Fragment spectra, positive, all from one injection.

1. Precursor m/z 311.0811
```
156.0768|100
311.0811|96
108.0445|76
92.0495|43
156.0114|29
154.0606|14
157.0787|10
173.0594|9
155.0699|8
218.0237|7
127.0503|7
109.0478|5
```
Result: Likely Sulfadimethoxine, COc1cc(NS(=O)(=O)c2ccc(N)cc2)nc(OC)n1 (C12H14N4O4S, [M+H]+). Class: Benzene and substituted derivatives. Estimated probability 0.77. Retention time: 5.5 min.
Annotated peaks: m/z 92.0495 C6H6N+; m/z 108.0445 C6H6NO+; m/z 127.0503 C5H7N2O2+ (C7H8N2O2S lost); m/z 154.0606 C6H8N3O2+ (C6H7NO2S lost); m/z 155.0699 C8H11O3+ (C4H4N4OS lost); m/z 156.0114 C6H6NO2S+ (C6H9N3O2 lost); m/z 156.0768 C6H10N3O2+ (C6H5NO2S lost); m/z 218.0237 C6H8N3O4S+ (C6H7N lost); m/z 311.0811 C12H15N4O4S+ (precursor)
Chance of each structure for C12H14N4O4S [M+H]+: Sulfadimethoxine, COc1cc(NS(=O)(=O)c2ccc(N)cc2)nc(OC)n1 (77%); sulphamoprine, COc1cc(OC)nc(NS(=O)(=O)c2ccc(N)cc2)n1 (9%); Sulfadoxine, COc1ncnc(NS(=O)(=O)c2ccc(N)cc2)c1OC (5%); something else (9%)

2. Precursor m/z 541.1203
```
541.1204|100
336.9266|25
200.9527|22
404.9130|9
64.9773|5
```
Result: Likely siloxane background ion. A better scan would help confirm this. Estimated probability 0.92. Retention time: 20.4 min.

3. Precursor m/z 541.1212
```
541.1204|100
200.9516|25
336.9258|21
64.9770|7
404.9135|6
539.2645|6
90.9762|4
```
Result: Likely siloxane background ion. A better scan would help confirm this. Estimated probability 0.92. Retention time: 20.4 min.

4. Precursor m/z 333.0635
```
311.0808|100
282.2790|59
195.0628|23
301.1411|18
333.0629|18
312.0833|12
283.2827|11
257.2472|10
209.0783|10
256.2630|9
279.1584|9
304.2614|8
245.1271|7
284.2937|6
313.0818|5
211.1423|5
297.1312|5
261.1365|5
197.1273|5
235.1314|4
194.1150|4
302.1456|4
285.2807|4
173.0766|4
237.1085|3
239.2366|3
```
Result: Ion formula C12H14N4NaO4S+; adduct and structure open. Another ion of the same compound would help confirm this. Some main peaks are unassigned, so the spectrum may be mixed. Retention time: 5.7 min.

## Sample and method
Mass spectrometer: impact II
Run type: blank
Method: positive mode, impact II
Dataset: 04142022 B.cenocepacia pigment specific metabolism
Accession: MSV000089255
